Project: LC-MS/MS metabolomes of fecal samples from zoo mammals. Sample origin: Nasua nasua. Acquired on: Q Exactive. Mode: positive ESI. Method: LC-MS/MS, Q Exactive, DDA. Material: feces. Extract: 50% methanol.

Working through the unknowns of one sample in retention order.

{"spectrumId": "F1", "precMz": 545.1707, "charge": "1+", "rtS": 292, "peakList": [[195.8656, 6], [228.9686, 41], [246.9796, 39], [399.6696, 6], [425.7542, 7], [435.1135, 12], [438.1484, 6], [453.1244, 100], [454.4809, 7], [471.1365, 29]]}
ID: Formula candidates: C21H29N4O13+ (score 0.23, explains 77%).

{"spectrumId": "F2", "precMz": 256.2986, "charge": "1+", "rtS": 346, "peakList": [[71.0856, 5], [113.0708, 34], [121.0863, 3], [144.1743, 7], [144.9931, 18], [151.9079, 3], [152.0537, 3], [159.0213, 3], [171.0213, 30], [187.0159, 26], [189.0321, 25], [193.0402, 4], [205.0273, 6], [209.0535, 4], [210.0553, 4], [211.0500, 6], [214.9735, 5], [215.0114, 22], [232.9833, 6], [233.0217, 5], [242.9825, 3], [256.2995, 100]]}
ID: Low-mass fragments fit 144.1743 C9H22N+, 71.0856 C5H11+.

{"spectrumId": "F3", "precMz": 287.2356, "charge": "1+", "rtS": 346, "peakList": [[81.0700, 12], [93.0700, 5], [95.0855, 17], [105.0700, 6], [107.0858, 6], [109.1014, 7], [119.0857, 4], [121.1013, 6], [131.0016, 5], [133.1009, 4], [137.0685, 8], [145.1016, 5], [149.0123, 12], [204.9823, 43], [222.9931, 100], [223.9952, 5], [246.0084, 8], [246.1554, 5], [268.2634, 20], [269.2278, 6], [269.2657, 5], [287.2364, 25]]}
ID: Ion formula probably C20H31O+. Some main peaks are unassigned, so the spectrum may be mixed.

{"spectrumId": "F4", "precMz": 362.3250, "charge": "1+", "rtS": 357, "peakList": [[80.9477, 3], [86.0598, 5, "C4H8NO+"], [137.0682, 3], [166.1071, 6, "C6H16NO4+ (C14H28 lost)"], [193.1246, 3], [270.2795, 25, "C17H36NO+ (C3H8O3 lost)"], [362.3260, 100, "C20H44NO4+ precursor"]]}
ID: Ion formula probably C20H44NO4+.
Possible structures for C20H43NO4 [M+H]+ (probability): 3-[2,3-dihydroxypropyl(tetradecyl)amino]propane-1,2-diol, CCCCCCCCCCCCCCN(CC(O)CO)CC(O)CO (22%) | CC(C)CCCCCCCCCCCN(CC(O)CO)CC(O)CO (13%) | other (65%)

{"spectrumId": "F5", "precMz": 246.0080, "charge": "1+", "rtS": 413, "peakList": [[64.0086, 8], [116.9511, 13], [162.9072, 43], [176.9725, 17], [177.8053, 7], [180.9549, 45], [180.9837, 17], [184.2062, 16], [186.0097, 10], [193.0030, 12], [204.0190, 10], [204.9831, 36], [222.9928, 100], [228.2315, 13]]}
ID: Reads as inorganic or metal-containing ion.

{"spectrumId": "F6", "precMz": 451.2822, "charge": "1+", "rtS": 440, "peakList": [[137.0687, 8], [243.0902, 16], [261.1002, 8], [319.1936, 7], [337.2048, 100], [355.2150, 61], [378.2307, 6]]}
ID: Formula candidates: C21H43N2O6S+ (score 0.13, explains 78%).

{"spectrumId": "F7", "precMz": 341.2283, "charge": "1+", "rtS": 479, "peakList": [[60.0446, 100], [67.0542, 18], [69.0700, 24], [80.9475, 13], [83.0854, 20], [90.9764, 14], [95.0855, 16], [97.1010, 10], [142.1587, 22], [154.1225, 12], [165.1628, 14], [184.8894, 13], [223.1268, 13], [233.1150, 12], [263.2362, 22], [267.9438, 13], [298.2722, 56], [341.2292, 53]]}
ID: Low-mass fragments fit 142.1587 C9H20N+, 97.1010 C7H13+, 95.0855 C7H11+, 83.0854 C6H11+, 69.0700 C5H9+, 67.0542 C5H7+, 60.0446 C2H6NO+.

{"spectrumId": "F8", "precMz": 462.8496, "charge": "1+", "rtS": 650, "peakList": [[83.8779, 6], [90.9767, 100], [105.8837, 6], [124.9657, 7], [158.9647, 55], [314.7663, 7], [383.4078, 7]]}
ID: Reads as inorganic or metal-containing ion.
